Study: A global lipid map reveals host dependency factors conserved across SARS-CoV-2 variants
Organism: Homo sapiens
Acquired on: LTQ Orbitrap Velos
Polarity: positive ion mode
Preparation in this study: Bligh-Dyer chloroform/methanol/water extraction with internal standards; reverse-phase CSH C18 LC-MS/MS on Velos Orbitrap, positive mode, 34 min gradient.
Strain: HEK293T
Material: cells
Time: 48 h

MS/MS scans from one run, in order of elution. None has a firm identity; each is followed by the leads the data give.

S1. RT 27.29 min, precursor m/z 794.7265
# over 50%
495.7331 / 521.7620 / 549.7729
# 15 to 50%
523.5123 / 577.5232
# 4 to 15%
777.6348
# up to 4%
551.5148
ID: Ion formula probably C49H96NO6+. Some main peaks are unassigned, so the spectrum may be mixed.

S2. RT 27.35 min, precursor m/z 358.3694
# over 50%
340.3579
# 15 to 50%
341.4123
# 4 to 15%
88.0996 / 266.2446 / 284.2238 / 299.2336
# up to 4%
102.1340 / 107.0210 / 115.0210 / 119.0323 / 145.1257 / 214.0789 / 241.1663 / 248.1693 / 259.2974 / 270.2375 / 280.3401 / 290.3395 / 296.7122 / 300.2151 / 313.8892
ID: The ion is C22H48NO2+.

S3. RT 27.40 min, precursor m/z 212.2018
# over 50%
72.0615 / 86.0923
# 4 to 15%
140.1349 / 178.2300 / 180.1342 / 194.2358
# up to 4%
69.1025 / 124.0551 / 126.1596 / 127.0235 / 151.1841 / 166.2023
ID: Ion formula probably C13H26NO+. Some main peaks are unassigned, so the spectrum may be mixed.

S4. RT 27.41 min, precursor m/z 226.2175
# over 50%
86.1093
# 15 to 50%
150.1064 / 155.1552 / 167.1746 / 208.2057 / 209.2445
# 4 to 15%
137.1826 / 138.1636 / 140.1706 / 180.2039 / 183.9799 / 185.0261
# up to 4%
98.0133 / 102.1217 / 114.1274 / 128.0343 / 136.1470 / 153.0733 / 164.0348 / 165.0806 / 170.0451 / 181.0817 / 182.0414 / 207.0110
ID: Ion formula probably C14H28NO+. Some main peaks are unassigned, so the spectrum may be mixed.

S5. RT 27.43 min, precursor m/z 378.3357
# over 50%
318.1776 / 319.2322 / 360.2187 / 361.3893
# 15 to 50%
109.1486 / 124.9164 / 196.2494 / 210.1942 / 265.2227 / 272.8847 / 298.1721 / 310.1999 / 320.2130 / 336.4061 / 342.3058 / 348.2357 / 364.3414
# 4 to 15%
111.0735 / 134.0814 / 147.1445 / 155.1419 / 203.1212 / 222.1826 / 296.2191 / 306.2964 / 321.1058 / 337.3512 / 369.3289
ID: The ion is C22H45NNaO2+. This ion alone may not settle the call. Some main peaks are unassigned, so the spectrum may be mixed.

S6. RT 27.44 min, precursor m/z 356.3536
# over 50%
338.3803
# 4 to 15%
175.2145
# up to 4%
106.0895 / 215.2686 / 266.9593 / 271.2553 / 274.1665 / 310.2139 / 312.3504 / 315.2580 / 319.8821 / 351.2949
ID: The ion is C22H46NO2+. This scan alone may not settle the call. Some main peaks are unassigned, so the spectrum may be mixed.

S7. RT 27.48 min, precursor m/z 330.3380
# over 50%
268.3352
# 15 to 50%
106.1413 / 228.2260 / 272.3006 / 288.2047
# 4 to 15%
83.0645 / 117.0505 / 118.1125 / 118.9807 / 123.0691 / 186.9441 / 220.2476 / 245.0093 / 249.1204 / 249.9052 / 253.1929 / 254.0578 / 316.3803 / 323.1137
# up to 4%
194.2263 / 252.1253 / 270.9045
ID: Ion formula probably C20H44NO2+. Some main peaks are unassigned, so the spectrum may be mixed.

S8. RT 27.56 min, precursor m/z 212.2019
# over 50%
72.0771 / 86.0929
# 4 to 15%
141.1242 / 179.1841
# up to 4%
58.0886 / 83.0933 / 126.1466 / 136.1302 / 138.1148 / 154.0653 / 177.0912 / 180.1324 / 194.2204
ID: Ion formula probably C13H26NO+. Some main peaks are unassigned, so the spectrum may be mixed.
